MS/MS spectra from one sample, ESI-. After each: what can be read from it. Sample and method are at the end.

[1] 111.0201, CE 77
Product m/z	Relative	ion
40.7175	5
41.9986	100	CNO- (C3H3NO lost)
64.9686	5
79.4800	6
111.0200	56	precursor
Identity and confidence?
The ion is C4H3N2O2-. This scan alone may not settle the call. tR 141 s.

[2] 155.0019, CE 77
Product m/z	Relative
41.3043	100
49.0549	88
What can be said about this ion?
Tentative composition C3H7O5S-. This scan alone may not settle the call. tR 141 s.

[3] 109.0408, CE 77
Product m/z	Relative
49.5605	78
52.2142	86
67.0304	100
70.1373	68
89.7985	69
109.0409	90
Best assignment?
The ion is C5H5N2O-. This scan alone may not settle the call. Much of the strong signal is not assigned to this ion. tR 141 s.

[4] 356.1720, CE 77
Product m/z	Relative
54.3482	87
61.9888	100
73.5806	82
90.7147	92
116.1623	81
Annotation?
Tentative composition C17H26NO7-. This scan alone may not settle the call. Much of the strong signal is not assigned to this ion. tR 142 s.

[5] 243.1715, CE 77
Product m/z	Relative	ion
50.6553	13
52.8737	13
71.1376	14
106.4976	12
130.0875	79	C6H12NO2- (C6H11NO lost)
139.5773	18
199.1822	65	C11H23N2O- (CO2 lost)
243.1716	100	precursor
What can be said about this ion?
Ion C12H23N2O3-, likely [M-H]- of C12H24N2O3; structure open. tR 142 s.
Possible structures for C12H24N2O3 [M-H]- (probability): Leucylleucine, CC(C)CC(N)C(=O)NC(CC(C)C)C(=O)O 30% | H-Leu-Ile-OH, CCC(C)C(NC(=O)C(N)CC(C)C)C(=O)O 13% | H-Ile-Leu-OH, CCC(C)C(N)C(=O)NC(CC(C)C)C(=O)O 5% | Isoleucylisoleucine, CCC(C)C(N)C(=O)NC(C(=O)O)C(C)CC 4% | none of these 48%

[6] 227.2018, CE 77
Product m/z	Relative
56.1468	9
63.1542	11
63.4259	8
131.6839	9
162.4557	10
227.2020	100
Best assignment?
The ion is C14H27O2-. This scan alone may not settle the call. tR 142 s.

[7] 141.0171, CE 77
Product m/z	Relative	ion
59.0139	100	C2H3O2- (C2H3NaO2 lost)
What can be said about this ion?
Tentative composition C4H6NaO4-. This ion alone may not settle the call. tR 143 s.

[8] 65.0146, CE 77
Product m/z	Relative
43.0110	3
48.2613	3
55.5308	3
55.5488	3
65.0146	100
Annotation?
The ion is C3HN2-. This scan alone may not settle the call. tR 143 s.

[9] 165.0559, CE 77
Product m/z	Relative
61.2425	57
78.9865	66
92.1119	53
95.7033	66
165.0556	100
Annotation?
The ion is C9H9O3-. This scan alone may not settle the call. Much of the strong signal is not assigned to this ion. tR 143 s.

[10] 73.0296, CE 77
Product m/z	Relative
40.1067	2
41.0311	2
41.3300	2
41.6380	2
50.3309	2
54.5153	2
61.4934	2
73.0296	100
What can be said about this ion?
The ion is C3H5O2-. This scan alone may not settle the call. tR 144 s.

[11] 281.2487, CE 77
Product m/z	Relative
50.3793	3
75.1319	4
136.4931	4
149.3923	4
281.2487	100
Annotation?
The ion is C18H33O2-. This scan alone may not settle the call. tR 144 s.

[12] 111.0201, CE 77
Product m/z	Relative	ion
41.9986	100	CNO- (C3H3NO lost)
51.4272	6
77.5951	6
111.0204	71	precursor
Annotation?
The ion is C4H3N2O2-. This scan alone may not settle the call. tR 144 s.

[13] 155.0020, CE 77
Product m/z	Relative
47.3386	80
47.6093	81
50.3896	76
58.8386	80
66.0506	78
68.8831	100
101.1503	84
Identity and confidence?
Tentative composition C3H7O5S-. This scan alone may not settle the call. Much of the strong signal is not assigned to this ion. tR 145 s.

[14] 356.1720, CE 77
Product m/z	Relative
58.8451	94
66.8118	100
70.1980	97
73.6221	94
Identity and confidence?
Tentative composition C17H26NO7-. This scan alone may not settle the call. Much of the strong signal is not assigned to this ion. tR 146 s.

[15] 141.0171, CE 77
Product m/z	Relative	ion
59.0139	100	C2H3O2- (C2H3NaO2 lost)
What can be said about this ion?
Tentative composition C4H6NaO4-. This ion alone may not settle the call. tR 146 s.

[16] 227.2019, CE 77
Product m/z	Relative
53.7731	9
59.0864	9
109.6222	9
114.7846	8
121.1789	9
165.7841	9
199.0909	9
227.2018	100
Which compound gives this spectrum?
The ion is C14H27O2-. This scan alone may not settle the call. tR 146 s.

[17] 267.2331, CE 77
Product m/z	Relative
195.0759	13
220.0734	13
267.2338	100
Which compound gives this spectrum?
Tentative composition C17H31O2-. This scan alone may not settle the call. tR 146 s.

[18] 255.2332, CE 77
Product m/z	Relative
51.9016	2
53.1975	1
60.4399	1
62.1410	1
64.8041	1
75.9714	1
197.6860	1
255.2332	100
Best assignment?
The ion is C16H31O2-. This scan alone may not settle the call. tR 147 s.

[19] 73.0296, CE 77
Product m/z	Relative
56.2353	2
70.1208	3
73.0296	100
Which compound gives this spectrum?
Tentative composition C3H5O2-. This scan alone may not settle the call. tR 147 s.

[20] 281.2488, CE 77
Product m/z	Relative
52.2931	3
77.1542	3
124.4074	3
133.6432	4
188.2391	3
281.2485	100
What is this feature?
The ion is C18H33O2-. This scan alone may not settle the call. tR 148 s.

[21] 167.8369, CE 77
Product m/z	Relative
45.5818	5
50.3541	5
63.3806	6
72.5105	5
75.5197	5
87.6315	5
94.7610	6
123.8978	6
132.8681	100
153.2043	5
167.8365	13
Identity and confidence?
Reads as inorganic or metal-containing ion. This scan alone may not settle the call. tR 148 s.

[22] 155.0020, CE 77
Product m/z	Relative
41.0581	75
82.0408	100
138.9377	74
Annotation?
Tentative composition C3H7O5S-. This scan alone may not settle the call. Much of the strong signal is not assigned to this ion. tR 149 s.

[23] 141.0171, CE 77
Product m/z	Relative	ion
59.0139	100	C2H3O2- (C2H3NaO2 lost)
Which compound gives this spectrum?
Tentative composition C4H6NaO4-. This ion alone may not settle the call. tR 149 s.

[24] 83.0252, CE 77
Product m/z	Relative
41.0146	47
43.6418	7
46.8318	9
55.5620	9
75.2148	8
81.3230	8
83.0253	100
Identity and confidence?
Ion C3H3N2O-, likely [M-H]- of C3H4N2O; structure open. This scan alone may not settle the call. tR 149 s.
Possible structures for C3H4N2O [M-H]- (probability): 1,3-Dihydroimidazol-2-one, O=c1[nH]cc[nH]1 29% | Cyanoacetamide, N#CCC(N)=O 4% | none of these 67%

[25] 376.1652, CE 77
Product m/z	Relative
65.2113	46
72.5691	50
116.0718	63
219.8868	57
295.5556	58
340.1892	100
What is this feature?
The ion is C16H27ClN3O5-. This ion alone may not settle the call. Much of the strong signal is not assigned to this ion. tR 149 s.

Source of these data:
Organism: Escherichia coli
MS platform: Thermo Orbitrap Exploris 240
Dose: 4x MIC
Time: 2 h
Material: bacterial cell pellet
Strain: clinical isolate
Data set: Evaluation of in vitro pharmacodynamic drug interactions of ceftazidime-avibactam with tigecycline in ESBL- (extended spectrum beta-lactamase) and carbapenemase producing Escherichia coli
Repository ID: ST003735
